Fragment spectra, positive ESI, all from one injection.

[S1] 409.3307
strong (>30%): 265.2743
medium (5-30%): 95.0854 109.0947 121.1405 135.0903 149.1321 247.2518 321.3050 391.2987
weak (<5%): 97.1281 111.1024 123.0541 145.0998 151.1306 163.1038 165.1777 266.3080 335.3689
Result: Composition C25H45O4+; not identified further. This scan alone may not settle the call. tR 65.0 min.

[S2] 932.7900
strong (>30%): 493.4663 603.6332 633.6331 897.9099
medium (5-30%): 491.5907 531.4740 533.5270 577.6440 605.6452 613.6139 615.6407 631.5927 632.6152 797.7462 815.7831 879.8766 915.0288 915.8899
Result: Ion formula probably C57H106NO8+. This scan alone may not settle the call. (p = 0.72). tR 65.2 min.
Fragment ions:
  815.7831: C54H103O4+ (loss of C3H3NO4)
  633.6331: C46H81+
  631.5927: C38H79O6+
  615.6407: C43H83O+
  613.6139: C39H81O4+
  533.5270: C36H69O2+
  531.4740: C35H63O3+

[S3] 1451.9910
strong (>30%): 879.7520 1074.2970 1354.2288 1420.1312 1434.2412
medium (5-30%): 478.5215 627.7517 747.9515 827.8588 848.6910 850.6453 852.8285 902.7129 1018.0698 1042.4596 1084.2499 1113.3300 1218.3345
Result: Ion formula probably C81H145O17P2+. Another ion of the same compound would help confirm this. Some main peaks are unassigned, so the spectrum may be mixed. tR 65.2 min.

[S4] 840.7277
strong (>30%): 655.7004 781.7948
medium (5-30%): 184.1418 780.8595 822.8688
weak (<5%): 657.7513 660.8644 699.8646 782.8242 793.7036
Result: Ion formula probably C50H98NO8+. Some main peaks are unassigned, so the spectrum may be mixed. tR 65.2 min.

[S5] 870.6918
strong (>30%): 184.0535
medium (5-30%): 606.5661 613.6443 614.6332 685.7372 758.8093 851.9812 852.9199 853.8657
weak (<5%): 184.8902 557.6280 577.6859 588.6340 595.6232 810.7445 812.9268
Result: C50H97NO8P+; most likely C50H96NO8P as [M+H]+. No structure assigned. Class: Glycerophospholipids. This scan alone may not settle the call. (p = 0.89). tR 65.3 min.

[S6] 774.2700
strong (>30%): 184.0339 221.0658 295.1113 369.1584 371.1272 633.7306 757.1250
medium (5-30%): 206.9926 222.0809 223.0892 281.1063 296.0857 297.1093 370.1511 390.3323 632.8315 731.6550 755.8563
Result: Reads as siloxane background ion. This scan alone may not settle the call. (p = 0.93). tR 65.3 min.

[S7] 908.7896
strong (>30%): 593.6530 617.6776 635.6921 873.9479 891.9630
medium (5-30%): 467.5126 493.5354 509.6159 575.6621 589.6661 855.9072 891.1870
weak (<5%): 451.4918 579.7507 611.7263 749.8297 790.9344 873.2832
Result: Ion formula probably C55H106NO8+. This scan alone may not settle the call. tR 65.3 min.

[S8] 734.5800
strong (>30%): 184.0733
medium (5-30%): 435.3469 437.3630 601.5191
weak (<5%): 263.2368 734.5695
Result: Ion formula probably C39H81N3O7P+. (p = 0.61). tR 65.3 min.
Fragment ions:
  437.3630: C27H49O4+

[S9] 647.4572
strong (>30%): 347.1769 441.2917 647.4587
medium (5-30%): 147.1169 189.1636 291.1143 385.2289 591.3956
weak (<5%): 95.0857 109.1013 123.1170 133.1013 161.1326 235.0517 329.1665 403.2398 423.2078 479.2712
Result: Tentatively Irgafos 168, CC(C)(C)c1ccc(OP(Oc2ccc(C(C)(C)C)cc2C(C)(C)C)Oc2ccc(C(C)(C)C)cc2C(C)(C)C)c(C(C)(C)C)c1 (C42H63O3P, [M+H]+). Class: Benzene and substituted derivatives. (p = 0.61). tR 65.4 min.
Possible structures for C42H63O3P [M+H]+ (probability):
  Irgafos 168, CC(C)(C)c1ccc(OP(Oc2ccc(C(C)(C)C)cc2C(C)(C)C)Oc2ccc(C(C)(C)C)cc2C(C)(C)C)c(C(C)(C)C)c1, p=0.61
  tris(3,5-ditert-butylphenyl) phosphite, CC(C)(C)c1cc(OP(Oc2cc(C(C)(C)C)cc(C(C)(C)C)c2)Oc2cc(C(C)(C)C)cc(C(C)(C)C)c2)cc(C(C)(C)C)c1, p=0.04
  not listed, p=0.35
Fragment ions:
  647.4587: precursor
  591.3956: C38H56O3P+ (loss of C4H8)
  479.2712: C30H40O3P+ (loss of C12H24)
  423.2078: C26H32O3P+
  403.2398: C24H36O3P+
  291.1143: C16H20O3P+
  235.0517: C12H12O3P+
  189.1636: C14H21+
  147.1169: C11H15+
  109.1013: C8H13+
  95.0857: C7H11+

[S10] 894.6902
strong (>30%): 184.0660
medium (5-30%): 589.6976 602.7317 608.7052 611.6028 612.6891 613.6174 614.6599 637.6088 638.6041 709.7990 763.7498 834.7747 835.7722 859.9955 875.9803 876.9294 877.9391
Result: A weak lead: PC 44:4, C52H96NO8P, [M+H]+. This scan alone may not settle the call. (p = 0.69). tR 65.4 min.
Fragment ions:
  614.6599: C43H84N+

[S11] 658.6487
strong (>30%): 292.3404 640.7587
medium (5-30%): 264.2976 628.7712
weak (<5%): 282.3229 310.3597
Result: Composition C44H84NO2+; not identified further. This scan alone may not settle the call. Some main peaks are unassigned, so the spectrum may be mixed. tR 65.5 min.

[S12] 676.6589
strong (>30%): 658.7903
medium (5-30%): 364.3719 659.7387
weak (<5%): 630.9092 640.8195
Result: Ion formula probably C44H86NO3+. Another ion of the same compound would help confirm this. Some main peaks are unassigned, so the spectrum may be mixed. tR 65.5 min.

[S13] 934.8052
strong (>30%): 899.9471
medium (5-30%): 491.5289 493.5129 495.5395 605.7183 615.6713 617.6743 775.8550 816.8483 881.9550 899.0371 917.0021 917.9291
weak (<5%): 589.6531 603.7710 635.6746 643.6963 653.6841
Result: Ion formula probably C57H108NO8+. This scan alone may not settle the call. Some main peaks are unassigned, so the spectrum may be mixed. tR 65.5 min.

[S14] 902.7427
strong (>30%): 95.0857 125.0961 133.1012 184.0732 275.2005 313.2737 575.5031
medium (5-30%): 97.1014 109.1013 121.1012 123.1168 151.1120 177.1275 293.2113 337.2738 349.2373 605.4784 629.4767
Result: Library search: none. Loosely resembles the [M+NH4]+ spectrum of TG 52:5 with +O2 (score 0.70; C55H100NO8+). Formula: undetermined. Small ions: 133.1012 C10H13+, 123.1168 C9H15+, 121.1012 C9H13+, 109.1013 C8H13+, 97.1014 C7H13+, 95.0857 C7H11+. tR 65.5 min.

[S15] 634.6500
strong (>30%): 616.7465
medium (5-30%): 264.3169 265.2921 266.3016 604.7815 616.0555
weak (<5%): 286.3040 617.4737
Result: Composition C42H84NO2+; not identified further. This scan alone may not settle the call. Some main peaks are unassigned, so the spectrum may be mixed. tR 65.5 min.

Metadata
Organism or sample type: Mus musculus; MERS coronavirus
MS platform: LTQ Orbitrap Velos
Dose: 5x10^4 pfu
Material: lung
Method: lipidomics LC-MS/MS positive mode, LTQ Orbitrap Velos, HSS T3
Strain: C57BL/6J-hDPP4
Treatment: icMERS-CoV MA1 infection, 5x10^4 pfu
Time: day 2
Dataset: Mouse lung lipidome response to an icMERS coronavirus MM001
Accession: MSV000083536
